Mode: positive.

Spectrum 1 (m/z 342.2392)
167.0687 ... 2 [C7H9N3O2+•]
283.1652 ... 1 [C14H23N2O4+]
318.9584 ... 1
342.2391 ... 100 [precursor]
Annotation: Ion C17H32N3O4+, likely [M+H]+ of C17H31N3O4; structure open. This scan alone may not settle the call. Energy setting: 15.

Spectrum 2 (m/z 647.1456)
58.0505 ... 2
68.0495 ... 7 [C4H6N+]
70.0650 ... 9 [C4H8N+]
118.0348 ... 5
152.0316 ... 7
164.9208 ... 5
165.9937 ... 5 [C5H5NNaO2S+]
166.0322 ... 6 [C8H8NOS+]
178.2285 ... 10
184.0045 ... 7 [C5H7NNaO3S+]
185.0771 ... 13 [C4H13N2O6+]
204.0092 ... 98
206.0251 ... 14
224.0229 ... 72
232.0278 ... 5 [C8H10NO5S+]
242.0333 ... 90
247.0515 ... 7
248.0352 ... 100
250.0381 ... 16
255.9722 ... 5
266.0325 ... 8
284.0426 ... 7
293.0565 ... 9
309.0745 ... 4
316.2171 ... 5
379.6837 ... 5
518.3373 ... 5
553.6376 ... 4
Annotation: [2M+Na]+ of C13H16N2O5S; best candidate, uncertain: Acetaminophen mercapturate, CC(=O)Nc1ccc(O)c(SCC(NC(C)=O)C(=O)O)c1. Class: Carboxylic acids and derivatives. Another ion of the same compound would help confirm this. Energy setting: 60.

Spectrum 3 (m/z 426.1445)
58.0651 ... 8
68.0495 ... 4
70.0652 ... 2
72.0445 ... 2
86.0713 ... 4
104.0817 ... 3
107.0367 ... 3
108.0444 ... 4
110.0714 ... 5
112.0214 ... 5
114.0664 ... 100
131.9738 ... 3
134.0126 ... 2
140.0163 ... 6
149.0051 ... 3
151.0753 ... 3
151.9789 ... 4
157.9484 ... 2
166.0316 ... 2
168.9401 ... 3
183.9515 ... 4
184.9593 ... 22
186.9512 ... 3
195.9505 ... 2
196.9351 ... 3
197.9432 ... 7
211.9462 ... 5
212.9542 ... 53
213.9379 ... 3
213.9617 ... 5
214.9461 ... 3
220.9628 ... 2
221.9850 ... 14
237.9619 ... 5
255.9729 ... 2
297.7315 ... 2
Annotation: Low-mass fragments fit 114.0664 C4H8N3O+, 58.0651 C3H8N+. Formula: undetermined. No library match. Energy setting: 80.

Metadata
Source given for the study: Homo sapiens
Title: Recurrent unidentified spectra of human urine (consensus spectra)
